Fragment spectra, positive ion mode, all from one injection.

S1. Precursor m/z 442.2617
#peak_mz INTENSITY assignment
442.262 1000 precursor
440.302 899
122.028 693 C3H8NO2S+
303.234 442
427.228 382
221.156 367
131.086 342 C10H11+
239.124 302
247.169 302 C16H23O2+ loss of C7H17NO3S
321.252 292
149.096 286 C10H13O+
286.219 281
171.117 256 C13H15+
147.121 251 C8H19S+
177.089 246 C11H13O2+
369.203 241
141.068 226 C11H9+
185.133 211 C14H17+
409.235 211
265.247 201
189.136 191
209.150 191
Result: Likely formula C23H39NO5S ([M+H]+, ion C23H40NO5S+). This scan alone may not settle the call. Confidence 0.79. tR 4.4 min.

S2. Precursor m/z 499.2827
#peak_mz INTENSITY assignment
179.049 1000
464.277 304
95.087 298 C7H11+
223.167 270
483.351 245
499.283 243 precursor
305.247 203
162.022 201 C5H8NO3S+
484.362 173
117.089 161 C6H13O2+
161.129 157 C7H17N2O2+
233.179 151
482.294 151
285.222 119
163.150 113 C12H19+
173.131 105 C13H17+
181.046 103 C4H9N2O6+
207.139 103
306.256 103
483.260 103
267.155 97
167.096 95
Result: Likely formula C25H42N2O6S ([M+H]+, ion C25H43N2O6S+). Likely class: Carboxylic acids and derivatives. This scan alone may not settle the call. Confidence 0.79. tR 4.4 min.
Ranked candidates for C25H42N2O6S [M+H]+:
Leukotriene D-3, CCCCCCCCC=CC=CC=CC(SCC(N)C(=O)NCC(=O)O)C(O)CCCC(=O)O (0.10)
CCCCCC(O)C(C=CCCC=CCC=CCCCC(=O)O)SCC(N)C(=O)NCC(=O)O (in silico) (0.06)
other (0.84)

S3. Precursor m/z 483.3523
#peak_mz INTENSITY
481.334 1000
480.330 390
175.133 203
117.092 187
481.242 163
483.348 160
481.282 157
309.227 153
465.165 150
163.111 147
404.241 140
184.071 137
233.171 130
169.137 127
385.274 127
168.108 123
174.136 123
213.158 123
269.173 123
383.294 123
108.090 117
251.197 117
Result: Best ion formula, uncertain: C24H51O9+. This scan alone may not settle the call. tR 4.4 min.

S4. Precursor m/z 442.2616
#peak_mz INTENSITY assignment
442.260 1000 precursor
440.301 380
303.231 362 C20H31O2+ loss of C3H9NO3S
122.026 208
145.103 194
203.142 178 C14H19O+
205.161 166
305.248 166
285.222 158
219.178 156 C12H27OS+
426.270 145
425.233 131 C23H37O5S+ loss of NH3
159.117 125 C12H15+
95.086 105 C7H11+
165.089 105 C10H13O2+
189.125 105
321.238 105
427.239 105
159.081 101 C11H11O+
185.132 101 C14H17+
201.161 101
221.154 101 C14H21O2+
Result: Likely formula C23H39NO5S ([M+H]+, ion C23H40NO5S+). This scan alone may not settle the call. Confidence 0.79. tR 4.5 min.

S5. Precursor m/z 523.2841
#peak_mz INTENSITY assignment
523.283 1000 precursor
521.347 551
179.048 239
520.301 188
521.305 185
197.131 183
97.064 171
521.247 157
162.019 152
505.354 149
161.099 135 C8H17OS+
131.072 112 C6H11O3+
184.074 110
520.338 110
345.236 107
166.103 104
213.135 104 C12H18N2Na+
442.165 104
129.073 101 C7H13S+
180.054 101
265.235 101
252.164 98 C11H26NO3S+
Result: Best ion formula, uncertain: C25H44N2NaO6S+. This ion alone may not settle the call. Confidence 0.64. tR 4.5 min.

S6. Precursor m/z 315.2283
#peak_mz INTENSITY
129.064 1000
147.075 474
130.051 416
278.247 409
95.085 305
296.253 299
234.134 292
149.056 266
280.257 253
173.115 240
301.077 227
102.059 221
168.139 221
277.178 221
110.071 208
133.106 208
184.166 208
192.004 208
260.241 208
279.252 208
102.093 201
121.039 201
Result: The ion is C16H31N2O4+. This scan alone may not settle the call. tR 4.5 min.

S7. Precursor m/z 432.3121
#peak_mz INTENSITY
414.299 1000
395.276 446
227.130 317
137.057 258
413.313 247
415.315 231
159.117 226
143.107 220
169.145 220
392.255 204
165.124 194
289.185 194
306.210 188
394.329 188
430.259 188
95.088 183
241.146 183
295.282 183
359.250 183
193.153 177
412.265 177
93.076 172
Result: Best ion formula, uncertain: C26H42NO4+. tR 4.5 min.

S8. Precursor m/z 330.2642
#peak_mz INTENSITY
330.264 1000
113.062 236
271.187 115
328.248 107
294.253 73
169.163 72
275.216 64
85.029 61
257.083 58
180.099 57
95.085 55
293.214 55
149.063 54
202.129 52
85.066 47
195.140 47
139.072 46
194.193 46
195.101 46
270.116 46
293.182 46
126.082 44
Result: Best ion formula, uncertain: C18H36NO4+. This scan alone may not settle the call. tR 4.6 min.

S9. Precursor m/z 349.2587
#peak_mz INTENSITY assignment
157.123 1000 C9H17O2+ loss of C9H20O4
113.060 882 C6H9O2+
99.081 369 C6H11O+
215.163 314 C12H23O3+ loss of C6H14O3
349.260 277 precursor
115.073 144
157.101 142 C12H13+ loss of C6H24O6
117.094 113
291.217 99 C15H31O5+ loss of C3H6O
215.138 92
153.123 87
317.143 87
75.044 83 C3H7O2+
100.083 83
156.887 83
115.127 80
173.116 78 C9H17O3+ loss of C9H20O3
243.176 78
108.074 76
114.063 76
118.089 76
149.128 73
Result: Best ion formula, uncertain: C18H37O6+. Confidence 0.60. tR 4.6 min.

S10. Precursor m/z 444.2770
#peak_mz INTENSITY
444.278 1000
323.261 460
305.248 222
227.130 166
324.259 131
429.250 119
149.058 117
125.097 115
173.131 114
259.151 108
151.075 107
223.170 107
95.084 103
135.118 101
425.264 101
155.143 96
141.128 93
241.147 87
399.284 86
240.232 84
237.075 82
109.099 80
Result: Fragments with one fitting formula: 135.118 C10H15+. Candidate ion formulas, none certain: C23H42NO5S+, score 0.40. tR 4.6 min.

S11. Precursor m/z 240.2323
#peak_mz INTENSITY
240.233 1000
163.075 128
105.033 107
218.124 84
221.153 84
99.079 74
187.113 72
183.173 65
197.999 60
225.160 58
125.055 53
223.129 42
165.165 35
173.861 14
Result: Best ion formula, uncertain: C15H30NO+. This scan alone may not settle the call. tR 4.7 min.

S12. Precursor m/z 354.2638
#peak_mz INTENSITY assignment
354.264 1000 precursor
295.190 260 C17H27O4+ loss of C3H9N
85.029 84 C4H5O2+
95.085 52 C7H11+
165.167 51
193.156 51
123.117 48 C9H15+
144.100 44 C7H14NO2+
296.193 39
194.164 35
137.092 30
157.049 29 C7H9O4+ loss of C13H27N
189.109 27
297.236 27
109.070 25
175.152 25
130.086 24 C6H12NO2+
352.216 24
135.090 23
210.116 23
242.208 23
107.085 23 C8H11+
Result: Likely formula C20H35NO4 ([M+H]+, ion C20H36NO4+). Confidence 0.82. tR 4.7 min.

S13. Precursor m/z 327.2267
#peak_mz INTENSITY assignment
327.231 1000 precursor
129.071 584 C10H9+ loss of C7H22N2O4
84.043 396 C4H6NO+
130.048 383 C5H8NO3+ loss of C12H23NO
179.104 342 C6H15N2O4+ loss of C11H16
198.185 275 C12H24NO+ loss of C5H7NO3
147.077 269 C5H11N2O3+ loss of C12H20O
109.101 248 C8H13+
181.155 221
189.032 221
325.165 221
101.069 215 C4H9N2O+
149.091 215 C5H13N2O3+ loss of C12H18O
187.022 215
223.135 208 C13H19O3+ loss of C4H12N2O
289.198 208
295.220 201
311.226 201
95.081 195
97.107 195
179.141 188 C7H19N2O3+ loss of C10H12O
193.121 188 C12H17O2+ loss of C5H14N2O2
Result: Tentatively the lipid FA 12:1 amide of glutamine (C17H30N2O4, [M+H]+). Confidence 0.58. tR 4.7 min.

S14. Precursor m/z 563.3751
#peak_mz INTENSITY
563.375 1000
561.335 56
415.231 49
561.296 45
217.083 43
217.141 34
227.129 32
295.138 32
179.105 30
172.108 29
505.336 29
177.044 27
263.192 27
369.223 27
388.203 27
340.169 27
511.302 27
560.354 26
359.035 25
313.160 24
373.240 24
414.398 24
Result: The ion is C27H56NaO10+. This ion alone may not settle the call. tR 4.7 min.

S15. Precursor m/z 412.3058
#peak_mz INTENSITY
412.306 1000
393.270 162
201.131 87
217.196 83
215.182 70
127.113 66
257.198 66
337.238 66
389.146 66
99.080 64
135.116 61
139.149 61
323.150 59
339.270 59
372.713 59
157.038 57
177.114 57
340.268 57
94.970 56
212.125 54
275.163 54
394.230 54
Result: Best ion formula, uncertain: C23H42NO5+. This scan alone may not settle the call. tR 4.7 min.

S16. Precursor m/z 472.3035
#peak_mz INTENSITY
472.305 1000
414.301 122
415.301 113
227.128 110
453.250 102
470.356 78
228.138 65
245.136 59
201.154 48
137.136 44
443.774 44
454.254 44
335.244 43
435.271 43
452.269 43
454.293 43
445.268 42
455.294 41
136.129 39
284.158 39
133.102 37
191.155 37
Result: The ion is C26H43NNaO5+. This ion alone may not settle the call. tR 4.8 min.

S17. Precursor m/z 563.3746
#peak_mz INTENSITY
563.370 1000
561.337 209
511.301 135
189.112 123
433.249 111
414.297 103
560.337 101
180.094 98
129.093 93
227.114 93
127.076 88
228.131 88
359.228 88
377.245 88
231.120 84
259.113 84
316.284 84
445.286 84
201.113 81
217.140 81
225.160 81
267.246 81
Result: Best ion formula, uncertain: C27H56NaO10+. This ion alone may not settle the call. tR 4.8 min.

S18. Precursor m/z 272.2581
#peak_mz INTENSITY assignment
254.247 1000 C16H32NO+ loss of H2O
236.234 262
224.235 243 C15H30N+ loss of CH4O2
255.249 243
272.260 124 precursor
159.125 95
236.213 95
253.234 90
191.182 87
194.182 85
195.172 85
225.100 82
183.169 79
211.207 79 C14H27O+ loss of C2H7NO
237.201 77
253.188 71
105.069 69 C8H9+ loss of C8H25NO2
164.115 69
181.127 69
81.071 66 C6H9+ loss of C10H25NO2
123.114 66
256.250 66
Result: Likely formula C16H33NO2 ([M+H]+, ion C16H34NO2+). Confidence 0.78. tR 4.9 min.

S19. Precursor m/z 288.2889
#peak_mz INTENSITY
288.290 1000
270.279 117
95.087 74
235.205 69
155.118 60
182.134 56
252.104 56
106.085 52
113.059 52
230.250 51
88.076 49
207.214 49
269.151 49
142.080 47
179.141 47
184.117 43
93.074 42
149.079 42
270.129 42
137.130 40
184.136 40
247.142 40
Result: Best ion formula, uncertain: C17H38NO2+. tR 4.9 min.

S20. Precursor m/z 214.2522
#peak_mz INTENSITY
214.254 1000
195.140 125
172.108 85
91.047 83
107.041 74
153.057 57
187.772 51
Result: Best ion formula, uncertain: C14H32N+. tR 4.9 min.

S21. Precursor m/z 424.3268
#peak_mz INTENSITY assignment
407.301 1000 C21H43O7+ loss of NH3
157.122 705 C9H17O2+
424.324 489 precursor
408.306 373
99.079 309 C6H11O+
125.097 167 C8H13O+
117.090 162 C6H13O2+
273.203 139
295.176 139 C13H27O7+ loss of C8H19N
215.165 136 C12H23O3+
175.132 131 C9H19O3+
115.076 126 C6H11O2+
221.123 105
339.230 98
95.050 93 C6H7O+
176.144 93 C12H18N+
217.196 93 C16H25+
225.124 90
407.073 87
208.098 85
251.198 85
379.239 85
Result: Likely formula C21H42O7 ([M+NH4]+, ion C21H46NO7+). This scan alone may not settle the call. Confidence 0.87. tR 4.9 min.
Ranked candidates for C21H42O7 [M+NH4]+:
C=CCOCC(C)OCC(C)OCC(C)OCC(C)OCC(C)OCC(C)O (0.44)
1,5,9,13,17,21,25-heptaoxacyclooctacosane, C1COCCCOCCCOCCCOCCCOCCCOCCCOC1 (0.03)
other (0.53)

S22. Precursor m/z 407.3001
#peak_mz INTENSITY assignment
157.122 1000 C9H17O2+
99.081 543 C6H11O+
407.299 276 precursor
215.163 186 C12H23O3+ loss of C9H20O4
117.090 167 C6H13O2+
115.075 117 C6H11O2+
175.135 90 C9H19O3+
101.096 75 C6H13O+
216.170 71
158.129 70
233.172 51
251.184 47 C12H27O5+ loss of C9H16O2
291.222 45
273.208 40 C15H29O4+ loss of C6H14O3
193.143 32
100.084 31
349.255 28
118.093 25
95.096 24
160.142 22
176.132 21
209.136 21
Result: Likely formula C21H42O7 ([M+H]+, ion C21H43O7+). Likely class: Organooxygen compounds. Confidence 0.89. tR 5.0 min.
Ranked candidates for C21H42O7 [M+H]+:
C=CCOCC(C)OCC(C)OCC(C)OCC(C)OCC(C)OCC(C)O (0.45)
other (0.55)

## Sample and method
Source: Homo sapiens
MS platform: maXis
Time: Week 11
Clinical group: healthy
Material: skin swab, armpit
Method: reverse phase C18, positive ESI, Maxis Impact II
Dataset: Lululemon clothes study
Accession: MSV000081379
